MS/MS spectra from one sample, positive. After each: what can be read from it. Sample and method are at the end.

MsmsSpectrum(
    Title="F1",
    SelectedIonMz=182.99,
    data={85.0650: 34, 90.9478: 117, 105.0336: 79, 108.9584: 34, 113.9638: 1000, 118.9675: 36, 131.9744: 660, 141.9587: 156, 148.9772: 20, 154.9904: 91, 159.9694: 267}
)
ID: Reads as inorganic or metal-containing ion. Elutes at 10.7 min.

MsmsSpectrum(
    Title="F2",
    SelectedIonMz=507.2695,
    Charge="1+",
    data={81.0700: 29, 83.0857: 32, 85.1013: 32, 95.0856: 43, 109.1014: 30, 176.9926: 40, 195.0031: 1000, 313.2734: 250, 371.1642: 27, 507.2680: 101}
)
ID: No confident formula. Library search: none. Elutes at 10.8 min.

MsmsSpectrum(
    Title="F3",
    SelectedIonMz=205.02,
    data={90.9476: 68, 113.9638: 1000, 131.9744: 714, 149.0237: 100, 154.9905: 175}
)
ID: Reads as inorganic or metal-containing ion. Elutes at 10.8 min.

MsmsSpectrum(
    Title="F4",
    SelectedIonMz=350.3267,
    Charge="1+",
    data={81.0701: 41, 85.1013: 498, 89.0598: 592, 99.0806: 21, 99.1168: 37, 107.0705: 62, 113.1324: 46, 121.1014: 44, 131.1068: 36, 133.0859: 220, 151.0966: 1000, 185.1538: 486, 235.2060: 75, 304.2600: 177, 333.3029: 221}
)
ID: Small ions: 133.0859 C6H13O3+, 107.0705 C4H11O3+, 89.0598 C4H9O2+, 85.1013 C6H13+. No confident formula. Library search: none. Elutes at 10.8 min.

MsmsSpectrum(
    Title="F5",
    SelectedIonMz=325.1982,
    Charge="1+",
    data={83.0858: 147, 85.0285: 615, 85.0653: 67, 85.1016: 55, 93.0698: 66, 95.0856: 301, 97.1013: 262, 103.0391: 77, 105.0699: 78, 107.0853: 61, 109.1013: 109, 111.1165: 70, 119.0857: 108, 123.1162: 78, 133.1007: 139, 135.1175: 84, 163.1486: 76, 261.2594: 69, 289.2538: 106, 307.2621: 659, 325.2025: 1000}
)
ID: Small ions: 135.1175 C10H15+, 133.1007 C10H13+, 119.0857 C9H11+, 109.1013 C8H13+, 97.1013 C7H13+, 95.0856 C7H11+, 85.0285 C4H5O2+, 83.0858 C6H11+. No confident formula. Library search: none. Elutes at 10.8 min.

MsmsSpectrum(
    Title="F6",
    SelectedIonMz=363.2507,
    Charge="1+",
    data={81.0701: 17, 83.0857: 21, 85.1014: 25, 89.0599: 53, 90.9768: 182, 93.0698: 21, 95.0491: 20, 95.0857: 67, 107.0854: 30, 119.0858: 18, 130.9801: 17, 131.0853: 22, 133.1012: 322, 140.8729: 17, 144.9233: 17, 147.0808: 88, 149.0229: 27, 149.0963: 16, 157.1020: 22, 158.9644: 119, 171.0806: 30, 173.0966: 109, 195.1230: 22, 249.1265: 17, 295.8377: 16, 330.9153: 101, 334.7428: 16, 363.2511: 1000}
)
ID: Small ions: 133.1012 C10H13+, 131.0853 C10H11+, 107.0854 C8H11+, 95.0857 C7H11+, 93.0698 C7H9+, 89.0599 C4H9O2+, 85.1014 C6H13+, 83.0857 C6H11+. No confident formula. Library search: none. Elutes at 10.9 min.

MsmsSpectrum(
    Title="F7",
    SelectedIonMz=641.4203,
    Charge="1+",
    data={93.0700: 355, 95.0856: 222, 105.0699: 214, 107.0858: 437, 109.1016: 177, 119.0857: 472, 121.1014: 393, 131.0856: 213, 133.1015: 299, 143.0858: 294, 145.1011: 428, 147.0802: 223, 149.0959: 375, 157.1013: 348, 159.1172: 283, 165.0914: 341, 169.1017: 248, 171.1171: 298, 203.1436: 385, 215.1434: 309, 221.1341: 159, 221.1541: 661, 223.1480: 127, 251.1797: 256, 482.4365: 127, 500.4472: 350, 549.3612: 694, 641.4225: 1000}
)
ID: Small ions: 171.1171 C13H15+, 159.1172 C12H15+, 143.0858 C11H11+, 133.1015 C10H13+, 121.1014 C9H13+, 119.0857 C9H11+, 107.0858 C8H11+, 93.0700 C7H9+. No confident formula. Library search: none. Elutes at 10.9 min.

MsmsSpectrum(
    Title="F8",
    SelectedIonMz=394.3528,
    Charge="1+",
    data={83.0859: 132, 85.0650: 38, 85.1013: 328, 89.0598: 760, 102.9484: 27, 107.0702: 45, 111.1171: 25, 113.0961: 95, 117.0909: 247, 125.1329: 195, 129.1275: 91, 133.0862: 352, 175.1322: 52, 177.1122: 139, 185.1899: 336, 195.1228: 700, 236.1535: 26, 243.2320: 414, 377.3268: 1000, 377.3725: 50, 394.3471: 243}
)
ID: Small ions: 133.0862 C6H13O3+, 129.1275 C8H17O+, 125.1329 C9H17+, 117.0909 C6H13O2+, 113.0961 C7H13O+, 89.0598 C4H9O2+, 85.1013 C6H13+, 83.0859 C6H11+. No confident formula. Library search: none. Elutes at 10.9 min.

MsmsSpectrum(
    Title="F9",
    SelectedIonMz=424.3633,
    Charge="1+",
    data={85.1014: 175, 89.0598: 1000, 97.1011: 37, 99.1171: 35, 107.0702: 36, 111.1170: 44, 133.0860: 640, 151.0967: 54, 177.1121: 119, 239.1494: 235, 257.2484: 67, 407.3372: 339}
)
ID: Small ions: 151.0967 C6H15O4+, 133.0860 C6H13O3+, 89.0598 C4H9O2+, 85.1014 C6H13+. No confident formula. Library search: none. Elutes at 10.9 min.

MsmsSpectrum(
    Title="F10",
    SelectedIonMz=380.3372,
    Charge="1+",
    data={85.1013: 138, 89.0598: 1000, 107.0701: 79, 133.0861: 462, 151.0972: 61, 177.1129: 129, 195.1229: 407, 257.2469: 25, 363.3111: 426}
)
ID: Small ions: 133.0861 C6H13O3+, 107.0701 C4H11O3+, 89.0598 C4H9O2+, 85.1013 C6H13+. No confident formula. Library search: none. Elutes at 10.9 min.

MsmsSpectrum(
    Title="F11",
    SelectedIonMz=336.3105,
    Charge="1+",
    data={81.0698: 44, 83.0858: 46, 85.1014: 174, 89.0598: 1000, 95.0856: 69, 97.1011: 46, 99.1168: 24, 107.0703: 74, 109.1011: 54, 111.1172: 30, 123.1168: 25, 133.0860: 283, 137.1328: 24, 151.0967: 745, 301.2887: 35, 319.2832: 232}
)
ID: Small ions: 151.0967 C6H15O4+, 133.0860 C6H13O3+, 109.1011 C8H13+, 107.0703 C4H11O3+, 95.0856 C7H11+, 89.0598 C4H9O2+, 85.1014 C6H13+. No confident formula. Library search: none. Elutes at 10.9 min.

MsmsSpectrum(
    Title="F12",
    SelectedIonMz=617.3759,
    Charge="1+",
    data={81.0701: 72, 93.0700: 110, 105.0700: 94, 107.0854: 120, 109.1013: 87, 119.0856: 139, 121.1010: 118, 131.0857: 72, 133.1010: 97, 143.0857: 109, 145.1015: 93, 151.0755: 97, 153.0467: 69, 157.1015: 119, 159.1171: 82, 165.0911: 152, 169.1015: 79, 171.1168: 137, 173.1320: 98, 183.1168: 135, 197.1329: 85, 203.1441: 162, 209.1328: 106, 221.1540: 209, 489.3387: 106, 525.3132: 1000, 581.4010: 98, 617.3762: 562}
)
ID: Small ions: 173.1320 C13H17+, 171.1168 C13H15+, 143.0857 C11H11+, 133.1010 C10H13+, 121.1010 C9H13+, 119.0856 C9H11+, 107.0854 C8H11+, 93.0700 C7H9+. No confident formula. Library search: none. Elutes at 10.9 min.

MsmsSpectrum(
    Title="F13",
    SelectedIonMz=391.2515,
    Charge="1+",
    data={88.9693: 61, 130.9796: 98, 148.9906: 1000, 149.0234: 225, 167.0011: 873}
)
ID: No confident formula. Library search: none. Elutes at 11.0 min.

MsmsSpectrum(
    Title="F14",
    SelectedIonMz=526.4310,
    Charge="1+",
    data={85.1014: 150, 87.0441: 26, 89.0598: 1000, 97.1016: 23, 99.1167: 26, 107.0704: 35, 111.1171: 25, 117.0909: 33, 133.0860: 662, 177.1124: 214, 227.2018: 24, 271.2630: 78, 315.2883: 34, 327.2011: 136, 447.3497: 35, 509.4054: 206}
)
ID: Small ions: 133.0860 C6H13O3+, 89.0598 C4H9O2+, 85.1014 C6H13+. No confident formula. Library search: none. Elutes at 11.1 min.

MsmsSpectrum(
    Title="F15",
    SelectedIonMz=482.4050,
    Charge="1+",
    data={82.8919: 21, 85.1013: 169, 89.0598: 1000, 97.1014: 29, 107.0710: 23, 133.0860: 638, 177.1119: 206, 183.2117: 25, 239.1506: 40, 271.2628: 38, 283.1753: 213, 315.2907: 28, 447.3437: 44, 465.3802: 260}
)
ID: Small ions: 133.0860 C6H13O3+, 89.0598 C4H9O2+, 85.1013 C6H13+. No confident formula. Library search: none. Elutes at 11.1 min.

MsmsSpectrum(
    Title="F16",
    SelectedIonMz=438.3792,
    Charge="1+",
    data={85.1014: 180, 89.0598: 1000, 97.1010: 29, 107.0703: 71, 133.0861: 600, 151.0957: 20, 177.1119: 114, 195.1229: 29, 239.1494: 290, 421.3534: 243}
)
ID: Small ions: 133.0861 C6H13O3+, 107.0703 C4H11O3+, 89.0598 C4H9O2+, 85.1014 C6H13+. No confident formula. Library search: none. Elutes at 11.1 min.

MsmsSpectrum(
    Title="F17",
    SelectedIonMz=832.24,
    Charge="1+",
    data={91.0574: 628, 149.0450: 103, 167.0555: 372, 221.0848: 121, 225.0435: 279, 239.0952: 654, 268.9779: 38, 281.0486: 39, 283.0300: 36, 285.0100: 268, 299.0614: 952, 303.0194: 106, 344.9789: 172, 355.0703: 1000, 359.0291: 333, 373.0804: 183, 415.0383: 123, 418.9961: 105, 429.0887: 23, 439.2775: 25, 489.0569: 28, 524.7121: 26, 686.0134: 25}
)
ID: Reads as siloxane background ion. Elutes at 11.3 min.

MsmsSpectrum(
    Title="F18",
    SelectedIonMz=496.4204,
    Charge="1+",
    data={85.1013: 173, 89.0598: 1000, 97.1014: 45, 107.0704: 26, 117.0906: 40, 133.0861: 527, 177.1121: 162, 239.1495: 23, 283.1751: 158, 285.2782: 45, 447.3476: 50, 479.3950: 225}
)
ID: Small ions: 133.0861 C6H13O3+, 89.0598 C4H9O2+, 85.1013 C6H13+. No confident formula. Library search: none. Elutes at 11.3 min.

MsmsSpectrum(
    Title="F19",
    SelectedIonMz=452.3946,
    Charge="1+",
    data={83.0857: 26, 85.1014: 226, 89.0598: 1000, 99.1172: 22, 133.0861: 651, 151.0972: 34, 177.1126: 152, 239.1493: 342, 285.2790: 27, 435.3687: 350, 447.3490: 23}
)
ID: Small ions: 133.0861 C6H13O3+, 89.0598 C4H9O2+, 85.1014 C6H13+. No confident formula. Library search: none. Elutes at 11.3 min.

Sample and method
Source given for the study: environmental samples
Mass spectrometer: Q Exactive
This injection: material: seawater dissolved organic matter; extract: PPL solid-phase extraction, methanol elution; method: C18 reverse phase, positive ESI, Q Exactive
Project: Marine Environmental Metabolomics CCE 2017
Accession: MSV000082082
